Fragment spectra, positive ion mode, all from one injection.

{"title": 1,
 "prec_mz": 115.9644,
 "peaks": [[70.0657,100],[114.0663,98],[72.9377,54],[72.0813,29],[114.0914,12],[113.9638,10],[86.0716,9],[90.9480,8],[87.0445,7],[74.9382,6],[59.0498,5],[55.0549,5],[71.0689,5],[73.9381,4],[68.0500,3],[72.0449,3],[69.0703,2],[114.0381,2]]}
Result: Reads as inorganic or metal-containing ion. This scan alone may not settle the call. (p = 0.77). Observed at 6.5 min.

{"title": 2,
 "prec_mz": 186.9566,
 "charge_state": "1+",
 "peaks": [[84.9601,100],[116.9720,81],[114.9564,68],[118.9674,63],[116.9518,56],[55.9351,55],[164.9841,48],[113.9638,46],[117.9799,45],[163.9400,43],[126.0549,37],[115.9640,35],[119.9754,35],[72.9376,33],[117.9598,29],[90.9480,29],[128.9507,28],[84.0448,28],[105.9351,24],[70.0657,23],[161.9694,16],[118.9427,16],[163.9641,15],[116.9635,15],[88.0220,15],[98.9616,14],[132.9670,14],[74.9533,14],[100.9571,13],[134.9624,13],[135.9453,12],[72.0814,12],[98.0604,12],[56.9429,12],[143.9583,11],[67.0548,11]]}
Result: Reads as inorganic or metal-containing ion. (p = 0.80). Observed at 6.5 min.

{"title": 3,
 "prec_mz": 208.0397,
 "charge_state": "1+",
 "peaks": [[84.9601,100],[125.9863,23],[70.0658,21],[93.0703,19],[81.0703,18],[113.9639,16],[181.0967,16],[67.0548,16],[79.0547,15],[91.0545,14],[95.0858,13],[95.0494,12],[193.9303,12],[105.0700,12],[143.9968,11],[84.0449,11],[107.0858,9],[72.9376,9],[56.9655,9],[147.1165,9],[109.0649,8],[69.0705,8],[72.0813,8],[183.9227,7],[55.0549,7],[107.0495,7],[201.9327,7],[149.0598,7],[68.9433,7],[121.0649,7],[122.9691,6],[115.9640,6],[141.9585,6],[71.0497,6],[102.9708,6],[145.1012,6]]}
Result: Reads as inorganic or metal-containing ion. This scan alone may not settle the call. (p = 0.78). Observed at 6.5 min.

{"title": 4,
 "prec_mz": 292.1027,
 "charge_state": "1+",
 "peaks": [[195.9966,100],[81.0704,49,"C6H9+"],[67.0548,38,"C5H7+"],[95.0859,33,"C7H11+"],[121.0284,23,"C7H5O2+"],[84.9599,19],[109.1013,17,"C8H13+"],[79.0547,16,"C6H7+"],[250.8795,14],[274.0920,13,"C11H16NO7+"],[268.8900,13],[55.0549,13,"C4H7+"],[93.0702,12,"C7H9+"],[69.0702,12,"C5H9+"],[292.1031,11,"C11H18NO8+ precursor"],[252.9727,11],[119.0855,10,"C9H11+"],[107.0855,6,"C8H11+"],[105.0700,6,"C8H9+"],[71.0860,6,"C5H11+"],[64.9278,6],[91.0546,6,"C7H7+"],[151.0388,6,"C8H7O3+"],[58.0657,6,"C3H8N+"],[133.1020,5,"C10H13+"],[123.1170,5,"C9H15+"],[131.0850,5,"C10H11+"],[198.0186,5],[57.0705,5,"C4H9+"],[84.0446,5,"C4H6NO+"],[55.0185,4,"C3H3O+"],[207.9835,4],[196.9995,4],[70.0655,4,"C4H8N+"],[172.0602,4],[170.9147,4]]}
Result: Ion formula C11H18NO8+; adduct and structure open. This scan alone may not settle the call. (p = 0.94). Observed at 6.5 min.
Ranked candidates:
5-N-Acetyl-2-deoxy-2,3-didehydro-neuraminic acid, CC(=O)NC1C(O)C=C(C(=O)O)OC1C(O)C(O)CO as [M+H]+: 0.11
N-acetylneuraminate, CC(=O)NC1C(O)CC(O)(C(=O)O)OC1C(O)C(O)CO as [M+H-H2O]+: 0.03
none of these: 0.86

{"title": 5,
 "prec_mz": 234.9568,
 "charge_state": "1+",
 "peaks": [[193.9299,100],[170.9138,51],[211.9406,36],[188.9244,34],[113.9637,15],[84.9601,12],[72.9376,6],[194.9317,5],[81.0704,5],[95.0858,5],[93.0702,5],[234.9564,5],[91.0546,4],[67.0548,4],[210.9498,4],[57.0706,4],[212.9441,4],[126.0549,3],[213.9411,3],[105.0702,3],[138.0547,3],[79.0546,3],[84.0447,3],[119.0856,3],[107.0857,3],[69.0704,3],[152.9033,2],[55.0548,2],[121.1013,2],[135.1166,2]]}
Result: Reads as inorganic or metal-containing ion. (p = 0.80). Observed at 6.5 min.

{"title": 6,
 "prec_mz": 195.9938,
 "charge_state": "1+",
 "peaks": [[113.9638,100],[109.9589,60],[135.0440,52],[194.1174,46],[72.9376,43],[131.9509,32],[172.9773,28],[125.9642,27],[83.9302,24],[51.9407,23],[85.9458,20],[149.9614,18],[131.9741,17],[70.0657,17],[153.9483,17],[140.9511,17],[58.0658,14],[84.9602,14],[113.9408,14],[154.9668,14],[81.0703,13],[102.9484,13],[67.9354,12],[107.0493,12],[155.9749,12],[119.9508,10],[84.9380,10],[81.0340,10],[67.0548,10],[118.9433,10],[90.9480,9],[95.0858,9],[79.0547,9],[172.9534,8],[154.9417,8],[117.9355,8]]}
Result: Reads as inorganic or metal-containing ion. (p = 0.80). Observed at 6.5 min.

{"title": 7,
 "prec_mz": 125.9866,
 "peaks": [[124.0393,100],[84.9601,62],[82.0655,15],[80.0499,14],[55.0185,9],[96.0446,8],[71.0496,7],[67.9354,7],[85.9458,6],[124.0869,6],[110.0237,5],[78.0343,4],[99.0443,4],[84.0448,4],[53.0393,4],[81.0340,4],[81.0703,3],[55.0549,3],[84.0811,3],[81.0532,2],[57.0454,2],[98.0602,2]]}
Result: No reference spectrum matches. No confident formula. Observed at 6.5 min.

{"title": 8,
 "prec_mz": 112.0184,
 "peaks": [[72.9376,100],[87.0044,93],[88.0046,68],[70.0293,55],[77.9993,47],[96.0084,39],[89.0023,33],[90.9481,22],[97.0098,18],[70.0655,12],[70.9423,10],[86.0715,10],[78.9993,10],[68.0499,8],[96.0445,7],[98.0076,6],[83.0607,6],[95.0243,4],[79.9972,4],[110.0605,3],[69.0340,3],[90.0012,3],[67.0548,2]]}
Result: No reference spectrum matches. No confident formula. Observed at 6.5 min.

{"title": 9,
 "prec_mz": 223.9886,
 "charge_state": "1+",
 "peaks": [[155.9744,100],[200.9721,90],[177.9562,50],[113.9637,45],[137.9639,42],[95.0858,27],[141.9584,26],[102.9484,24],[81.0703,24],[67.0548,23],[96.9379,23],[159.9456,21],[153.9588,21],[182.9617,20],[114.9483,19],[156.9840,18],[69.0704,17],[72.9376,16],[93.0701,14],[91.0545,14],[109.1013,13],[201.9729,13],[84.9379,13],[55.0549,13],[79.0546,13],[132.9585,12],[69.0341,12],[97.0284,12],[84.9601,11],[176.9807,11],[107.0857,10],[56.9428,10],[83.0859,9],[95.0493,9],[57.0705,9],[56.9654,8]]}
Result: Reads as inorganic or metal-containing ion. This scan alone may not settle the call. (p = 0.78). Observed at 6.5 min.

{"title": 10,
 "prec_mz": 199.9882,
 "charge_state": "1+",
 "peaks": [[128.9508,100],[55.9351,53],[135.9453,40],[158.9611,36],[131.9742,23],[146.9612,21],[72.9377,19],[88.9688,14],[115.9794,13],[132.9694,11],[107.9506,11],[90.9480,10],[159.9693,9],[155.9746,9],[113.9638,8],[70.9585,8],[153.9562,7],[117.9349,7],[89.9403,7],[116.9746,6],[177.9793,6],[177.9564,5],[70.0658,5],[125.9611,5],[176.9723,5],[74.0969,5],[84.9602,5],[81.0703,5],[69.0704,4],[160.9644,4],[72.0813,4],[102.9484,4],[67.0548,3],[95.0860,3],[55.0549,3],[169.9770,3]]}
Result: Reads as inorganic or metal-containing ion. (p = 0.80). Observed at 6.5 min.

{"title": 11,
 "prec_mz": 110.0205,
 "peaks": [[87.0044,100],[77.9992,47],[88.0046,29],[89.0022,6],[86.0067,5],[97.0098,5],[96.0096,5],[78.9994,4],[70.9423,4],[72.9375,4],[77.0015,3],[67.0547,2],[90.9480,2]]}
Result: Probably not a sample metabolite as such: magnesium adduct ion, MgC2H4N3O+. This scan alone may not settle the call. (p = 0.89). Observed at 6.5 min.

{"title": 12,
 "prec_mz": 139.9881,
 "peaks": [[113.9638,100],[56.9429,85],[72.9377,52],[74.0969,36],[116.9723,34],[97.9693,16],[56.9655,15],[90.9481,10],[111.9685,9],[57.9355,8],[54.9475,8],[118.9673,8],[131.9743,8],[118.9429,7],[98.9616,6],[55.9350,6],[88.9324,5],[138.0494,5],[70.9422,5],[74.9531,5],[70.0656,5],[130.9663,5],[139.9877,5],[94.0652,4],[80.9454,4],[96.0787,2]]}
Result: Reads as inorganic or metal-containing ion. (p = 0.80). Observed at 6.4 min.

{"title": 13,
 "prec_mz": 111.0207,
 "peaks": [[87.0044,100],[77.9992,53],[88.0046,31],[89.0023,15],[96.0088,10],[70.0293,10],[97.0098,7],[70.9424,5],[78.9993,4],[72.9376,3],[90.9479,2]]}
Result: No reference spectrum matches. No confident formula. Fragments with one fitting formula: 96.0088 C4H2NO2+. Observed at 6.5 min.

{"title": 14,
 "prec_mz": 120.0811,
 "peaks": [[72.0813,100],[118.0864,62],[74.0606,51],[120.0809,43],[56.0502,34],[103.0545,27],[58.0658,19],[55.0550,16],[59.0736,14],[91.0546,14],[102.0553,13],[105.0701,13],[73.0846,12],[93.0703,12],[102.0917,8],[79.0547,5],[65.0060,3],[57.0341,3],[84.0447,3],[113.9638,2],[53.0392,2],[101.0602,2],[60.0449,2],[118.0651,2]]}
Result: Ion formula C8H10N+; adduct and structure open. Observed at 6.5 min.

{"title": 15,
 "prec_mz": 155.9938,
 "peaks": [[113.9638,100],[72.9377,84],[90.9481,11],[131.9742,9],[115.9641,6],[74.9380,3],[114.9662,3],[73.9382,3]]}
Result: Reads as inorganic or metal-containing ion. (p = 0.80). Observed at 6.4 min.

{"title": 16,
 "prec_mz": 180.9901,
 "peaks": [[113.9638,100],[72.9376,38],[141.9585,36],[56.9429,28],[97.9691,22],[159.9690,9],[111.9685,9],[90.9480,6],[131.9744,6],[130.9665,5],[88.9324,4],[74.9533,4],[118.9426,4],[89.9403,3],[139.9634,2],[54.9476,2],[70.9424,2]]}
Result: Reads as inorganic or metal-containing ion. (p = 0.80). Observed at 6.4 min.

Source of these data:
Organism or sample type: Mus musculus
MS platform: Q Exactive Plus
Time: 10 days of treatment
Treatment: carnitine
Material: large intestine tissue
Intestine segment position: A
Health: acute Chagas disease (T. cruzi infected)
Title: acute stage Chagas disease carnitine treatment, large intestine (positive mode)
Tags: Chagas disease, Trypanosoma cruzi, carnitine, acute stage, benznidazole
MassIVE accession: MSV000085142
